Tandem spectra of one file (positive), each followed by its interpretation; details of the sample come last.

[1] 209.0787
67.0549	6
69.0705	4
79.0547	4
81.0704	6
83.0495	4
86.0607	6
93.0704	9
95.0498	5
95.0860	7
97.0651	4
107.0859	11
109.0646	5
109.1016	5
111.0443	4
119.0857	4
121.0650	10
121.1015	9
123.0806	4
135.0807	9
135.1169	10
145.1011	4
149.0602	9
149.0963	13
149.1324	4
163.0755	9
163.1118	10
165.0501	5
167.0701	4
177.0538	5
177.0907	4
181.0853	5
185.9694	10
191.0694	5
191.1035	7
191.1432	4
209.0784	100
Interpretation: Ion C9H14NaO4+, likely [M+Na]+ of C9H14O4; structure open. Another ion of the same compound would help confirm this. Confidence 0.85. Elutes at 2.3 min.
Peaks:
209.0784 C9H14NaO4+ precursor
191.0694 C9H12NaO3+ (loss of H2O)
167.0701 C9H11O3+ (loss of H3NaO)
149.0602 C9H9O2+ (loss of H5NaO2)
135.0807 C9H11O+ (loss of H3NaO3)
123.0806 C8H11O+ (loss of CH3NaO3)
121.0650 C8H9O+ (loss of CH5NaO3)
111.0443 C6H7O2+ (loss of C3H7NaO2)
109.0646 C7H9O+
107.0859 C8H11+
97.0651 C6H9O+
95.0860 C7H11+
95.0498 C6H7O+
93.0704 C7H9+
83.0495 C5H7O+
81.0704 C6H9+
79.0547 C6H7+
69.0705 C5H9+
67.0549 C5H7+

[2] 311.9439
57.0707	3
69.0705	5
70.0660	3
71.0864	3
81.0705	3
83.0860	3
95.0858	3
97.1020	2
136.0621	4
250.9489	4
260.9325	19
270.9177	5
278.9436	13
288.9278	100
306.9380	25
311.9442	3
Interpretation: Likely inorganic or metal-containing ion. Confidence 0.80. Elutes at 2.3 min.

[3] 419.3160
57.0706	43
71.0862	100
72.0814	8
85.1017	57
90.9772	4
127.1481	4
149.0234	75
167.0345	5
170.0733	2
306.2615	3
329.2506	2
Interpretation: Ion C26H43O4+, likely [M+H]+ of C26H42O4; structure open. Likely class: Benzene and substituted derivatives. Confidence 0.97. Elutes at 2.3 min.
Peaks:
167.0345 C8H7O4+
149.0234 C8H5O3+
127.1481 C9H19+
85.1017 C6H13+
71.0862 C5H11+
57.0706 C4H9+
Possible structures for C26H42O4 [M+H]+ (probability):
0.30 Diisononyl phthalate, CC(C)CCCCCCOC(=O)c1ccccc1C(=O)OCCCCCCC(C)C
0.05 Bis(3,5,5-trimethylhexyl) phthalate, CC(CCOC(=O)c1ccccc1C(=O)OCCC(C)CC(C)(C)C)CC(C)(C)C
0.03 bis(2,4-dimethylheptyl) benzene-1,2-dicarboxylate, CCCC(C)CC(C)COC(=O)c1ccccc1C(=O)OCC(C)CC(C)CCC
0.62 not listed

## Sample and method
Source given for the study: environmental samples
Material: algae extract
Extract: PPL solid-phase extraction
Method: laboratory 7
Project: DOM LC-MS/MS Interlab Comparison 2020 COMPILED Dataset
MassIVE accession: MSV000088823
